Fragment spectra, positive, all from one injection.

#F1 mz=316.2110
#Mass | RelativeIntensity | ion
316.211 | 20.79 | precursor
217.126 | 2.40 | 
216.123 | 22.73 | C10H18NO4+
176.092 | 4.75 | C7H14NO4+
159.065 | 4.64 | C7H11O4+
150.063 | 12.79 | 
149.060 | 100.00 | C9H9O2+
105.034 | 17.42 | C7H5O+
58.066 | 2.98 | 
Result: Tentatively COC(=O)CCC(=O)OCCN1C(C)(C)CC(O)CC1(C)C or a related isomer (C16H29NO5, [M+H]+). RT 85 s.
Structure candidates for C16H29NO5 [M+H]+, most likely first: 0.41 COC(=O)CCC(=O)OCCN1C(C)(C)CC(O)CC1(C)C; 0.07 C=C(CC(=O)OC)OOCCN1C(C)(C)CC(O)CC1(C)C; 0.05 COC(=O)CCC(=O)OCCN1C(C)(C)CCC(O)C1(C)C; 0.47 not listed

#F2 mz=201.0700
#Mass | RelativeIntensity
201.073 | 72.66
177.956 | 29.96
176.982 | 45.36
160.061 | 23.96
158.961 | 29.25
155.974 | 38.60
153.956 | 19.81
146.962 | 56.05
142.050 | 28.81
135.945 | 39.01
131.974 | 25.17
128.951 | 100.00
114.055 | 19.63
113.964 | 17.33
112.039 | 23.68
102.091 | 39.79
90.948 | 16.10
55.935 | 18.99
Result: Fragments with one fitting formula: 114.055 C5H8NO2+, 112.039 C5H6NO2+. Formula: undetermined. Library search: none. RT 25 s.

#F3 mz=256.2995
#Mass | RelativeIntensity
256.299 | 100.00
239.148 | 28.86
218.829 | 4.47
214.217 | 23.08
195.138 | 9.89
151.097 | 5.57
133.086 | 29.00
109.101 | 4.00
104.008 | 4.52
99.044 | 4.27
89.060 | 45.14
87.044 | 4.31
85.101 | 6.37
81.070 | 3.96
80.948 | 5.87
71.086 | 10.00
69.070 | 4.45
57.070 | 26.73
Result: The ion is C17H38N+. A better scan would help confirm this. RT 264 s.

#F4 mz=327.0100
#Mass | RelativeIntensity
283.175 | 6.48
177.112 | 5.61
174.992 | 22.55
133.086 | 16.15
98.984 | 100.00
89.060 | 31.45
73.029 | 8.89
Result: Best ion formula, uncertain: C9H19Cl3O4P+. A better scan would help confirm this. RT 213 s.
Structure candidates for C9H18Cl3O4P [M+H]+, most likely first: 0.24 Tris(2-chloropropyl) phosphate, CC(Cl)COP(=O)(OCC(C)Cl)OCC(C)Cl; 0.10 Tris(1-chloro-2-propyl)phosphate, CC(CCl)OP(=O)(OC(C)CCl)OC(C)CCl; 0.04 bis(1-chloropropan-2-yl) 2-chloropropyl phosphate, CC(Cl)COP(=O)(OC(C)CCl)OC(C)CCl; 0.03 1-chloropropan-2-yl bis(2-chloropropyl) phosphate, CC(Cl)COP(=O)(OCC(C)Cl)OC(C)CCl; 0.03 Tris(3-chloropropyl) phosphate, O=P(OCCCCl)(OCCCCl)OCCCCl; 0.56 not listed

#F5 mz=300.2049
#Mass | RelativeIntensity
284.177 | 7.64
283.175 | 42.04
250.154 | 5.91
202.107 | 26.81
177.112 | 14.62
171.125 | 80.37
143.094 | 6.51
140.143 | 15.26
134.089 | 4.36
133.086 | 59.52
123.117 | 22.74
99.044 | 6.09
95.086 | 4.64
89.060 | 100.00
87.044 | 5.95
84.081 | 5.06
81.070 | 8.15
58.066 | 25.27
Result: Fragments with one fitting formula: 140.143 C9H18N+, 123.117 C9H15+, 89.060 C4H9O2+, 87.044 C4H7O2+, 84.081 C5H10N+, 81.070 C6H9+, 58.066 C3H8N+. Formula: undetermined. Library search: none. RT 107 s.

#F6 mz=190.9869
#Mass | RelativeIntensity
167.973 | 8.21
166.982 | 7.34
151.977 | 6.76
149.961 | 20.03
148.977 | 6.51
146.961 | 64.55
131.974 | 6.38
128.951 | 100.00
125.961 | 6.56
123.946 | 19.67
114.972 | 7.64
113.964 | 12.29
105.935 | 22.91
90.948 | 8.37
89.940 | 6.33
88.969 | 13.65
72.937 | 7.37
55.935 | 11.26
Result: Reads as inorganic or metal-containing ion. RT 22 s.

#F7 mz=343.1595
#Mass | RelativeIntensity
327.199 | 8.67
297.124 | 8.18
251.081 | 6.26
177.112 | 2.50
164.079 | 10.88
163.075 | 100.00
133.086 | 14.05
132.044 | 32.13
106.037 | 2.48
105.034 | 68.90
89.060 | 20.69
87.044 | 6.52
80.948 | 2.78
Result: Fragments with one fitting formula: 89.060 C4H9O2+, 87.044 C4H7O2+. Formula: undetermined. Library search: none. RT 218 s.

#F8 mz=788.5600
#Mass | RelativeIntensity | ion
185.077 | 4.28 | 
184.073 | 100.00 | 
175.133 | 2.47 | 
125.000 | 2.62 | 
117.091 | 15.56 | C6H13O2+
115.075 | 9.03 | C6H11O2+
104.107 | 2.08 | 
97.065 | 2.74 | 
86.097 | 9.03 | C5H12N+
59.050 | 46.53 | C3H7O+
57.034 | 3.02 | 
Result: Best ion formula, uncertain: C44H80NNaO7P+. This spectrum alone may not be enough to confirm it. RT 250 s.

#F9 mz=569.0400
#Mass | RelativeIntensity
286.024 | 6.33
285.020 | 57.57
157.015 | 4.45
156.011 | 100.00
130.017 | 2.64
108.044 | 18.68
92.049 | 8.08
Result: Fragments with one fitting formula: 108.044 C6H6NO+, 92.049 C6H6N+. Formula: undetermined. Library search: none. RT 128 s.

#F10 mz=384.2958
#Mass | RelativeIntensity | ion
343.130 | 6.44 | 
238.294 | 3.64 | 
197.068 | 3.32 | 
164.931 | 4.00 | 
163.134 | 4.69 | C8H19O3+
136.102 | 3.15 | 
119.086 | 15.73 | C9H11+
119.070 | 5.00 | C5H11O3+
117.091 | 3.50 | 
104.126 | 3.59 | 
103.075 | 100.00 | C5H11O2+
87.991 | 3.45 | 
87.044 | 3.27 | 
59.050 | 33.23 | C3H7O+
Result: Ion C18H42NO7+, likely [M+NH4]+ of C18H38O7; structure open. RT 234 s.

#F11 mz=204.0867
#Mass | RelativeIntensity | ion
204.086 | 27.12 | precursor
186.076 | 7.62 | C8H12NO4+
181.951 | 31.23 | 
163.940 | 56.45 | 
161.096 | 9.64 | 
146.961 | 19.19 | 
144.065 | 10.49 | C6H10NO3+
139.982 | 35.47 | 
138.055 | 50.15 | C7H8NO2+
128.951 | 28.20 | 
126.055 | 100.00 | C6H8NO2+
98.060 | 6.88 | C5H8NO+
97.028 | 7.07 | C5H5O2+
84.960 | 22.46 | 
84.045 | 37.30 | C4H6NO+
73.029 | 18.33 | C3H5O2+
60.045 | 38.60 | C2H6NO+
55.935 | 8.95 | 
Result: Tentatively N-acetylglucosamine, CC(=O)NC1C(O)OC(CO)C(O)C1O or a related isomer (C8H15NO6, [M+H-H2O]+). RT 70 s.
Structure candidates, most likely first: 0.10 N-acetylglucosamine, CC(=O)NC1C(O)OC(CO)C(O)C1O as [M+H-H2O]+; 0.08 N-Acetyl-glucopyranosylamine, CC(=O)NC1OC(CO)C(O)C(O)C1O as [M+H-H2O]+; 0.06 CC1=NC2C(O1)OC(CO)C(O)C2O as [M+H]+; 0.04 N-Acetyl-D-Mannosamine, CC(=O)NC(C=O)C(O)C(O)C(O)CO as [M+H-H2O]+; 0.72 not listed

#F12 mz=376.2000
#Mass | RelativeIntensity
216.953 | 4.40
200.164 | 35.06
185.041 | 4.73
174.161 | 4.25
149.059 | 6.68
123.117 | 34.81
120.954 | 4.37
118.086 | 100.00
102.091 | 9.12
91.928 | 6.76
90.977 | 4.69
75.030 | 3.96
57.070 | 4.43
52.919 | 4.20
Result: Fragments with one fitting formula: 123.117 C9H15+, 118.086 C5H12NO2+. Formula: undetermined. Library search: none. RT 104 s.

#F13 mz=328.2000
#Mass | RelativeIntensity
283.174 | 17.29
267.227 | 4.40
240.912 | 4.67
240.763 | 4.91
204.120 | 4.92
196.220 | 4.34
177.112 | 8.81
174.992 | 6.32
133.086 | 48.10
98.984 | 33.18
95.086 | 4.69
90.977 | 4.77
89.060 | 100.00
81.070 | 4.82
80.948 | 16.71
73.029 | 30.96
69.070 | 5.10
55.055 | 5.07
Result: Fragments with one fitting formula: 89.060 C4H9O2+, 73.029 C3H5O2+, 69.070 C5H9+, 55.055 C4H7+. Formula: undetermined. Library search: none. RT 238 s.

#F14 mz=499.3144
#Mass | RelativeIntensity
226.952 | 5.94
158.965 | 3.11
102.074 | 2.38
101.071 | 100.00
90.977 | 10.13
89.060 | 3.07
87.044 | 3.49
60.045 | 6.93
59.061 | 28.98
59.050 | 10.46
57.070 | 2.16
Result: Fragments with one fitting formula: 101.071 C4H9N2O+, 60.045 C2H6NO+, 59.061 C2H7N2+, 59.050 C3H7O+. Candidate ion formulas, none certain: C22H48N2O8P+, score 0.20. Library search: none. RT 259 s.

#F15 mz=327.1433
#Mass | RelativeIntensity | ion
311.165 | 3.23 | 
283.174 | 16.76 | 
237.208 | 2.67 | 
197.078 | 5.87 | 
187.231 | 2.52 | 
177.112 | 13.53 | C8H17O4+
164.081 | 3.17 | 
137.057 | 6.01 | 
133.086 | 53.08 | C6H13O3+
123.042 | 11.20 | 
121.062 | 10.64 | 
120.052 | 2.95 | 
107.070 | 2.59 | 
98.984 | 10.49 | 
95.118 | 2.47 | 
89.060 | 100.00 | C4H9O2+
87.044 | 5.06 | C4H7O2+
73.029 | 22.90 | C3H5O2+
Result: Best ion formula, uncertain: C16H23O7+. Another ion of the same compound would help confirm this. RT 175 s.

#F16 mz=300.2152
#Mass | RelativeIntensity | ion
283.176 | 33.96 | 
239.149 | 4.75 | 
177.112 | 9.05 | 
133.086 | 56.98 | 
121.010 | 4.69 | 
89.060 | 100.00 | 
87.044 | 7.35 | C4H7O2+
69.070 | 4.53 | C5H9+
55.924 | 3.30 | 
50.012 | 3.27 | 
Result: Ion C16H30NO4+, likely [M+NH4]+ of C16H26O4; structure open. A better scan would help confirm this. RT 197 s.

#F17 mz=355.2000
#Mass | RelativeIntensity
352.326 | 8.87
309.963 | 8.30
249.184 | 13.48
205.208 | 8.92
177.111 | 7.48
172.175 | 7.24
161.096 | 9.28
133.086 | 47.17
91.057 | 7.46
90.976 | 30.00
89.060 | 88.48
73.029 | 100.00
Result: Fragments with one fitting formula: 89.060 C4H9O2+, 73.029 C3H5O2+. Candidate ion formulas, none certain: C14H32N2O6P+, score 0.25. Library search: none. RT 98 s.

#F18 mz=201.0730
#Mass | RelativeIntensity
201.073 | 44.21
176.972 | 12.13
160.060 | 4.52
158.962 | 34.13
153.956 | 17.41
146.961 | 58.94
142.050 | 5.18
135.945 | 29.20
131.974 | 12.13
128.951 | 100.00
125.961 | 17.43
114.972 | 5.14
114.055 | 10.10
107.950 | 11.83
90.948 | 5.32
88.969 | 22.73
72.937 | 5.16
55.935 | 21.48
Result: Reads as inorganic or metal-containing ion. RT 147 s.

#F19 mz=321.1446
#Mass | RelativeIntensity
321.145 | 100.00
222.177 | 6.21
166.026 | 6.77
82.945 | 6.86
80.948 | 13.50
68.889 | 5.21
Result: Best ion formula, uncertain: C16H21N2O5+. RT 197 s.

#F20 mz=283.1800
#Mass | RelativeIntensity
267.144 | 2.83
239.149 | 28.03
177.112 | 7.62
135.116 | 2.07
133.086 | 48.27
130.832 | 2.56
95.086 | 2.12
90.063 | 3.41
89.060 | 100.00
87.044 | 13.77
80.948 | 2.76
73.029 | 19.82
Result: Fragments with one fitting formula: 89.060 C4H9O2+, 73.029 C3H5O2+. Candidate ion formulas, none certain: C10H27N4O3S+, score 0.41. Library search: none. RT 155 s.

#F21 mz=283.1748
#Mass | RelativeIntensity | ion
265.180 | 2.63 | 
248.096 | 2.43 | 
243.288 | 3.24 | 
242.284 | 24.50 | 
239.148 | 29.00 | C10H23O6+
177.112 | 10.35 | C8H17O4+
152.057 | 4.68 | 
151.096 | 2.74 | 
133.086 | 48.56 | C6H13O3+
114.066 | 2.50 | 
95.086 | 4.09 | C7H11+
90.063 | 2.64 | 
89.060 | 100.00 | C4H9O2+
87.044 | 9.44 | C4H7O2+
80.948 | 3.48 | 
73.029 | 21.84 | C3H5O2+
71.086 | 3.49 | 
57.070 | 2.91 | 
Result: [M+H]+ of C12H26O7; probably Hexaethylene glycol, OCCOCCOCCOCCOCCOCCO or a near isomer. RT 212 s.
Structure candidates for C12H26O7 [M+H]+, most likely first: 0.44 Hexaethylene glycol, OCCOCCOCCOCCOCCOCCO; 0.56 not listed

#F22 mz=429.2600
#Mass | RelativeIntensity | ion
429.259 | 61.67 | precursor
258.172 | 7.52 | 
233.230 | 6.55 | 
202.107 | 7.77 | C9H16NO4+
125.096 | 13.82 | C8H13O+
123.117 | 27.69 | C9H15+
84.081 | 6.88 | C5H10N+
58.066 | 100.00 | C3H8N+
Result: Ion C21H37N2O7+, likely [M+H]+ of C21H36N2O7; structure open. RT 149 s.

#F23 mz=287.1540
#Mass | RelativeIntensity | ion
287.154 | 20.75 | precursor
195.092 | 2.57 | 
182.092 | 12.88 | 
181.088 | 67.72 | C13H11N+•
180.081 | 100.00 | C13H10N+
82.945 | 2.49 | 
58.066 | 2.91 | 
Result: Ion C20H19N2+, likely [M+H]+ of C20H18N2; structure open. RT 269 s.

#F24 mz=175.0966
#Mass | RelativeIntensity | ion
175.098 | 30.37 | precursor
159.067 | 4.99 | 
158.071 | 5.54 | 
151.939 | 14.33 | 
134.071 | 11.57 | 
133.076 | 4.38 | 
118.086 | 33.08 | 
107.967 | 5.10 | 
101.018 | 2.78 | 
88.047 | 5.48 | 
87.044 | 100.00 | C4H7O2+
69.070 | 2.76 | 
59.050 | 14.50 | C3H7O+
54.000 | 2.47 | 
53.081 | 2.37 | 
Result: Best ion formula, uncertain: C8H15O4+. This spectrum alone may not be enough to confirm it. RT 254 s.

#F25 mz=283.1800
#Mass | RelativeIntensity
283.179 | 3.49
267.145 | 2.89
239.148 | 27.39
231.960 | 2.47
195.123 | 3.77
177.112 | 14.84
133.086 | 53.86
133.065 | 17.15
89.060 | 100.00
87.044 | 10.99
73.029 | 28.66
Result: Fragments with one fitting formula: 89.060 C4H9O2+, 73.029 C3H5O2+. Formula: undetermined. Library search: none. RT 188 s.

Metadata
Instrument: Q Exactive
Sample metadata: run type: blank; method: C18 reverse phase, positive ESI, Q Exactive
